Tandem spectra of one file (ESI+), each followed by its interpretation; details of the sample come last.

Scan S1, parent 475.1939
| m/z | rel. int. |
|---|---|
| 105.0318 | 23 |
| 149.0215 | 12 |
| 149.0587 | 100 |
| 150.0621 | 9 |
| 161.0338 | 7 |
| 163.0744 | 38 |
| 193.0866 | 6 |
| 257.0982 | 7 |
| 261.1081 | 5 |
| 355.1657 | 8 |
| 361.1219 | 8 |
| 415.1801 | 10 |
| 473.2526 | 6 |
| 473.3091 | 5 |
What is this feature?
Tentative composition C25H31O9+. This ion alone may not settle the call. Observed at 5.7 min.
Peak assignments: 149.0587 = C9H9O2+ | 163.0744 = C10H11O2+ | 193.0866 = C11H13O3+ | 257.0982 = C19H13O+ | 415.1801 = C23H27O7+ (loss of C2H4O2)

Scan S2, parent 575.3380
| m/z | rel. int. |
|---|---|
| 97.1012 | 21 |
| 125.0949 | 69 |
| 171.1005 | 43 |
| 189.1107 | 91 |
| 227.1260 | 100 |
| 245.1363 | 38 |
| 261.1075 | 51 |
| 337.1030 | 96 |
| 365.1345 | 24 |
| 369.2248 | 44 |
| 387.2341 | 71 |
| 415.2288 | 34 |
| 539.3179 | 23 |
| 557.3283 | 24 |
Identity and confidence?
Tentative composition C29H51O11+. Observed at 5.7 min.
Peak assignments: 97.1012 = C7H13+ | 125.0949 = C8H13O+ | 171.1005 = C9H15O3+ | 189.1107 = C9H17O4+ | 227.1260 = C12H19O4+ | 245.1363 = C12H21O5+ | 369.2248 = C20H33O6+ | 539.3179 = C29H47O9+ (loss of 2 H2O) | 557.3283 = C29H49O10+ (loss of H2O)

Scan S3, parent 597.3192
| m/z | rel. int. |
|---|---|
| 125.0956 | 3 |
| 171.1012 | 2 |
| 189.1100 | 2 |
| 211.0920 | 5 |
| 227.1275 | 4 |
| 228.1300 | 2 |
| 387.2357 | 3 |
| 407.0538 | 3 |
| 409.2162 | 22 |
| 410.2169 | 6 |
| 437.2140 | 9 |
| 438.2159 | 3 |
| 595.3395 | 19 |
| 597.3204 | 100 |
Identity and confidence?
Tentative composition C29H50NaO11+. This ion alone may not settle the call. Observed at 5.7 min.

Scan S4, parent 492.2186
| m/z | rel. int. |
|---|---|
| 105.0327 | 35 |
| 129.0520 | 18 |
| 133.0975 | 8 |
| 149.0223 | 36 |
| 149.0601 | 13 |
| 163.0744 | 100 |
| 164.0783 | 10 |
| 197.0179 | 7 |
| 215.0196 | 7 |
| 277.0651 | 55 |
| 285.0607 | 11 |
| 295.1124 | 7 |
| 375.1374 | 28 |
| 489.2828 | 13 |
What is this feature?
Tentative composition C25H34NO9+. This ion alone may not settle the call. Observed at 5.8 min.
Peak assignments: 105.0327 = C7H5O+ | 149.0223 = C8H5O3+ | 149.0601 = C9H9O2+ | 163.0744 = C10H11O2+ | 215.0196 = C8H7O7+ | 285.0607 = C12H13O8+

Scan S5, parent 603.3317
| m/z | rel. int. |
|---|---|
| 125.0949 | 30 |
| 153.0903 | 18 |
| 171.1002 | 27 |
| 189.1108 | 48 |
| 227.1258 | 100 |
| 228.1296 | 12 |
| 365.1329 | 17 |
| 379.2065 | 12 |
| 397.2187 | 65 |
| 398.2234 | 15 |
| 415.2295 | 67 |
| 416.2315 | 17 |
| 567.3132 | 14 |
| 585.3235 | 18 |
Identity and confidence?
Tentative composition C30H49O12+. The selected precursor is its M+2 isotope peak. Observed at 5.8 min.

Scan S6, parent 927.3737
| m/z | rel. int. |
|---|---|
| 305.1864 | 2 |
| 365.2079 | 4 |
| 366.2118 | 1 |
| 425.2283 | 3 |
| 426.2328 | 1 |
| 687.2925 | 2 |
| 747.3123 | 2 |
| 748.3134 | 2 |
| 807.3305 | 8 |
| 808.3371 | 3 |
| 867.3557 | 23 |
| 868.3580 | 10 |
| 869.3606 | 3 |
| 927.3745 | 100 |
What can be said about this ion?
Losses from the precursor: C2H4O2 to 867.3557, C6H12O6 to 747.3123. Formula: undetermined. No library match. Observed at 5.9 min.

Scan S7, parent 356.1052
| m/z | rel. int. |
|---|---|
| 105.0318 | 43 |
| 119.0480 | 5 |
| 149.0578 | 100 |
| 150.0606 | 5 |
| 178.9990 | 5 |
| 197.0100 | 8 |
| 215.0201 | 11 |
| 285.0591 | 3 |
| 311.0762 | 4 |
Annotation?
Tentative formulas, best first: C12H19N3NaO8+, score 0.09. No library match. Observed at 6.1 min.

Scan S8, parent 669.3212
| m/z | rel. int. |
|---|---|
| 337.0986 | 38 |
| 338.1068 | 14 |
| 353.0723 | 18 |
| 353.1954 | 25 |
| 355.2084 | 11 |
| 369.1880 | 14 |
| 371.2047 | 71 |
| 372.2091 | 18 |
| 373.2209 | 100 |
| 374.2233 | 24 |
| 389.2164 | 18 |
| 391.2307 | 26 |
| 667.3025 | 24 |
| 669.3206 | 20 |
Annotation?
Tentative formulas, best first: C37H50O9P+, score 0.27. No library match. Observed at 6.2 min.

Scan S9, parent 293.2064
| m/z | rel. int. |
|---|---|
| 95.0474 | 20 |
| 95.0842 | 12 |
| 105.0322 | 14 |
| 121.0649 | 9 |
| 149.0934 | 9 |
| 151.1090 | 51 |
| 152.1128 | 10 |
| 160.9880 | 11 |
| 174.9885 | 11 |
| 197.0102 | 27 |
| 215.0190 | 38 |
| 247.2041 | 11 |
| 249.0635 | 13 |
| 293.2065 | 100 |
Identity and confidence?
Tentative composition C16H30NaO3+. This scan alone may not settle the call. Observed at 6.3 min.
Peak assignments: 95.0474 = C4H8NaO+ (loss of C12H22O2) | 121.0649 = C8H9O+ (loss of C8H21NaO2) | 149.0934 = C8H14NaO+ (loss of C8H16O2) | 151.1090 = C8H16NaO+ (loss of C8H14O2) | 247.2041 = C15H28NaO+ (loss of CH2O2) | 293.2065 = precursor

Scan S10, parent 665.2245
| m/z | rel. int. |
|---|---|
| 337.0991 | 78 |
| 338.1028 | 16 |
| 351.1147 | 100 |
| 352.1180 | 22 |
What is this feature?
Tentative formulas, best first: C35H37O13+, score 0.12. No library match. Observed at 6.4 min.

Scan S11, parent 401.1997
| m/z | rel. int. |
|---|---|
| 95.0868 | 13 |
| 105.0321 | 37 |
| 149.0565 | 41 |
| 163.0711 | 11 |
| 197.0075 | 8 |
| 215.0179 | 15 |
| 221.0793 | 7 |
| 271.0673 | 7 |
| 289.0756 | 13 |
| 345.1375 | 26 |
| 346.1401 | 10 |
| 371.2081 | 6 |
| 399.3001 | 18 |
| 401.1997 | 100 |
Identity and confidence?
Losses from the precursor: C4H8 to 345.1375. Fragments with one fitting formula: 95.0868 C7H11+. Formula: undetermined. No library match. Observed at 6.4 min.

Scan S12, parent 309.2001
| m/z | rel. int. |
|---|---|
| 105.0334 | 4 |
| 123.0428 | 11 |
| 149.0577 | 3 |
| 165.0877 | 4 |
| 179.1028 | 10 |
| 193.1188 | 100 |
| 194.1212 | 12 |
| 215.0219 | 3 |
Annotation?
Tentative formulas, best first: C13H29N2O6+, score 0.10. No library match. Observed at 6.4 min.

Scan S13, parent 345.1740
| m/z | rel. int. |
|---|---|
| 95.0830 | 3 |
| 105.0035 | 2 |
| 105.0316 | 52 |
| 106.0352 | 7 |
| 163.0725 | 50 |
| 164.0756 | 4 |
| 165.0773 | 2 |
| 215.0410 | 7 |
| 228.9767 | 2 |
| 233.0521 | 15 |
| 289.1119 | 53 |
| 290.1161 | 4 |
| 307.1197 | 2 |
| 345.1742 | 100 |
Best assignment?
Tentative composition C20H25O5+. This spectrum alone may not be enough to confirm it. Much of the strong signal is not assigned to this ion. Observed at 6.5 min.

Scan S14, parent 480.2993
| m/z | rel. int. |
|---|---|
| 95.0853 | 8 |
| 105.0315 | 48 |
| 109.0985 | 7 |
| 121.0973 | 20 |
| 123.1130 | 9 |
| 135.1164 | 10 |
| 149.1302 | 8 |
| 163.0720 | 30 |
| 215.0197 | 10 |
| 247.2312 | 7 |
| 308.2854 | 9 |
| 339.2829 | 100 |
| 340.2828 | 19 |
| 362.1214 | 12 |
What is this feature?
Losses from the precursor: C2H8NO4P to 339.2829. Formula: undetermined. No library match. Observed at 6.6 min.

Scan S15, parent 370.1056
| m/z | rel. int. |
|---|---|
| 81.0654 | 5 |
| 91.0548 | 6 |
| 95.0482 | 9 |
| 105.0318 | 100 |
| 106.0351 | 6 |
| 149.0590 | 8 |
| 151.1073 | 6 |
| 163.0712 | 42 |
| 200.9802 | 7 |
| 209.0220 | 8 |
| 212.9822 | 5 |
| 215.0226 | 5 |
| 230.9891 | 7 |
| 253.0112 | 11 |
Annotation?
Tentative formulas, best first: C16H18F2N3O3S+, score 0.85. If right, neutral C16H17F2N3O3S, [M+H]+. Assuming C16H18F2N3O3S+: peaks explained: 212.9822 C9H3F2O2S+, 163.0712 C6H12FN2S+. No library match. Observed at 6.6 min.

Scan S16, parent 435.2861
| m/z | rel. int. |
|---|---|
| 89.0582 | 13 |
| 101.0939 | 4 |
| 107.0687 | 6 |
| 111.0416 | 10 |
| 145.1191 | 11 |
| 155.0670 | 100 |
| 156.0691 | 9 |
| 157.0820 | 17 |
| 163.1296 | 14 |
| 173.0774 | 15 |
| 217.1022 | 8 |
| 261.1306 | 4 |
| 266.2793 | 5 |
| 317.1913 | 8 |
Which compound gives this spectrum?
Fragments with one fitting formula: 107.0687 C4H11O3+, 89.0582 C4H9O2+. Formula: undetermined. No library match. Observed at 6.7 min.

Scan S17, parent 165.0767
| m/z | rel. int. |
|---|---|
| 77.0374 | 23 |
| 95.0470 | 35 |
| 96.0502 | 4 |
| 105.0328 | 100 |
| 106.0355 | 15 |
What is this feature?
Tentative formulas, best first: C7H9N4O+, score 0.68. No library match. Observed at 6.8 min.

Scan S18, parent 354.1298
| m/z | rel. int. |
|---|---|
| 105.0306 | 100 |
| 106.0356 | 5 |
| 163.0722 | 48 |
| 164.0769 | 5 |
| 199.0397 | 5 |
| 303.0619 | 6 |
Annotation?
Tentative composition C18H21NNaO5+. This ion alone may not settle the call. Observed at 6.8 min.
Peak assignments: 105.0306 = C5H6NaO+ | 163.0722 = C8H12NaO2+ (loss of C10H9NO3)

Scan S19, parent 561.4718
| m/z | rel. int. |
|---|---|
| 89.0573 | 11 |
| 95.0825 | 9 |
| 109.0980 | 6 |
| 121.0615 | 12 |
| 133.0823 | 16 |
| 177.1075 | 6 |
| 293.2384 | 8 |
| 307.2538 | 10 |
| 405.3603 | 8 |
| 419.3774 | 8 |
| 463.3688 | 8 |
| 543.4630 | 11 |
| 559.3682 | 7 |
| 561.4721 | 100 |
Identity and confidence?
Losses from the precursor: H2O to 543.4630. Formula: undetermined. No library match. Observed at 6.9 min.

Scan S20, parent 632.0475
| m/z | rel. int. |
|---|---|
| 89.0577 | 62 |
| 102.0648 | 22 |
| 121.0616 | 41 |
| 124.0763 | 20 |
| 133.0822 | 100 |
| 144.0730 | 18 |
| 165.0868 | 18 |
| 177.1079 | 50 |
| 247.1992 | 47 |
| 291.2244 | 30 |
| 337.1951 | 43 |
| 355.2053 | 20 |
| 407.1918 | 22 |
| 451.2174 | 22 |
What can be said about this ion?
Fragments with one fitting formula: 102.0648 C3H8N3O+. Formula: undetermined. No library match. Observed at 6.9 min.

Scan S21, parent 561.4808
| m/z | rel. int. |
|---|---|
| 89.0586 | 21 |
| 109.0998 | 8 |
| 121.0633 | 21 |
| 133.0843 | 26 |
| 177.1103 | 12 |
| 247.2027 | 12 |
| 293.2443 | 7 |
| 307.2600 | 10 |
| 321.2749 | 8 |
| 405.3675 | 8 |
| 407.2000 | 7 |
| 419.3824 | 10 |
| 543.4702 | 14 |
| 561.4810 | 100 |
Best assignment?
Losses from the precursor: H2O to 543.4702. Fragments with one fitting formula: 89.0586 C4H9O2+. Formula: undetermined. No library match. Observed at 6.9 min.

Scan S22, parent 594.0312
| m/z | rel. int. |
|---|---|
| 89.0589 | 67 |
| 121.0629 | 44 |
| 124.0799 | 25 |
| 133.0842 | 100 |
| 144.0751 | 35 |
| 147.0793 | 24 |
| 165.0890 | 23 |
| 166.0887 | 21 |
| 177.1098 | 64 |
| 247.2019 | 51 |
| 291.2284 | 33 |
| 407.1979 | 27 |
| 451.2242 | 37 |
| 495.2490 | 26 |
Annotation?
Fragments with one fitting formula: 89.0589 C4H9O2+. Formula: undetermined. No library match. Observed at 6.9 min.

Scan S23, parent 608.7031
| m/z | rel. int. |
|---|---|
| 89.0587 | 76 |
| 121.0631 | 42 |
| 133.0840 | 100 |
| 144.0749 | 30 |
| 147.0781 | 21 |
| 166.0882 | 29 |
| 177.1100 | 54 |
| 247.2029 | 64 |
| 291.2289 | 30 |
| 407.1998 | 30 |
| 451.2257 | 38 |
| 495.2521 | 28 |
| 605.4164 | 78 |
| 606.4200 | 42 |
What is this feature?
Fragments with one fitting formula: 89.0587 C4H9O2+. Formula: undetermined. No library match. Observed at 6.9 min.

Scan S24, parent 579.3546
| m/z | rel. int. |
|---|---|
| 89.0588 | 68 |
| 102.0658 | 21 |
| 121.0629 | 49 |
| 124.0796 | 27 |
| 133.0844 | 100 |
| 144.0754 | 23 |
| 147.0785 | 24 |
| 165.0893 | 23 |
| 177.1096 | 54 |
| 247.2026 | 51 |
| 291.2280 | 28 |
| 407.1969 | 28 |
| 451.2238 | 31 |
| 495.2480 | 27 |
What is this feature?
Fragments with one fitting formula: 144.0754 C5H10N3O2+, 89.0588 C4H9O2+. Formula: undetermined. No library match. Observed at 6.9 min.

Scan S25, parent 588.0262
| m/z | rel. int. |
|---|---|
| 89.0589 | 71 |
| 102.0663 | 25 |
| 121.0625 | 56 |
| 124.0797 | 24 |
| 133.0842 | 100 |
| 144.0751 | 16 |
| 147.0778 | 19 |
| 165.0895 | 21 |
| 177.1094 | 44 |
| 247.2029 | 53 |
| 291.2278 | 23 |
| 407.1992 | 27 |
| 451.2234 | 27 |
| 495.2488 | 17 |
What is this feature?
Fragments with one fitting formula: 89.0589 C4H9O2+. Formula: undetermined. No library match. Observed at 6.9 min.

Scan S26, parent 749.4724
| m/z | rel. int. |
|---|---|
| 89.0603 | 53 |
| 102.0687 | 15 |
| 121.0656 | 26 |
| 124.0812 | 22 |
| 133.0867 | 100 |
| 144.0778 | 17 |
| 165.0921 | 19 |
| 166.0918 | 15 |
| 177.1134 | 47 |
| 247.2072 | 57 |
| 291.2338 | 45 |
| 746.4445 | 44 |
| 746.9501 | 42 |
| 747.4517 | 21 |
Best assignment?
Fragments with one fitting formula: 89.0603 C4H9O2+. Formula: undetermined. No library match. Observed at 6.9 min.

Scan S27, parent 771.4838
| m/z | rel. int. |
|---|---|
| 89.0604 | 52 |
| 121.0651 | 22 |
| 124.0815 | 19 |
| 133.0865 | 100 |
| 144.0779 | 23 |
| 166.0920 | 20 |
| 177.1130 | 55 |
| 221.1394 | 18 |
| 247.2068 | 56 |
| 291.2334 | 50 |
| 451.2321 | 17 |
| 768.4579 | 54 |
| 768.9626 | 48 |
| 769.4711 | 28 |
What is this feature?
Fragments with one fitting formula: 89.0604 C4H9O2+. Formula: undetermined. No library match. Observed at 6.9 min.

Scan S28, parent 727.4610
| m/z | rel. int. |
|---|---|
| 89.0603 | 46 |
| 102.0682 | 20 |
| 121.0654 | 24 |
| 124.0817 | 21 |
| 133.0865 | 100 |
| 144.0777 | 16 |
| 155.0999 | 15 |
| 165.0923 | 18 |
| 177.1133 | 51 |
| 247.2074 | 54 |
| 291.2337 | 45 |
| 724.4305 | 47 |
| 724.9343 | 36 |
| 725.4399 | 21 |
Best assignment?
Fragments with one fitting formula: 89.0603 C4H9O2+. Formula: undetermined. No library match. Observed at 6.9 min.

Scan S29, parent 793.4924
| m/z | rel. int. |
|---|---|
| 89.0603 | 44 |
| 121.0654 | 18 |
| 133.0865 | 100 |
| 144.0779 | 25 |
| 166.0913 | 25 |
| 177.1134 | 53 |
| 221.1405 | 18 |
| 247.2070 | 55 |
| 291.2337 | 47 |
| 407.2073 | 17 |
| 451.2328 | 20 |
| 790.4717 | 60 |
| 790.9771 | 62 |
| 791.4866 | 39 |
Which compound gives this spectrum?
Fragments with one fitting formula: 89.0603 C4H9O2+. Formula: undetermined. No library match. Observed at 6.9 min.

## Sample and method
Source: Homo sapiens
Mass spectrometer: maXis
Preparation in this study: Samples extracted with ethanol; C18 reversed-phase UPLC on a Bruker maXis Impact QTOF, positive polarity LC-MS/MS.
Material: oral cavity swab
Clinical group: healthy late preterm infant
Method: C18 RP-UPLC maXis Impact positive mode
Accession: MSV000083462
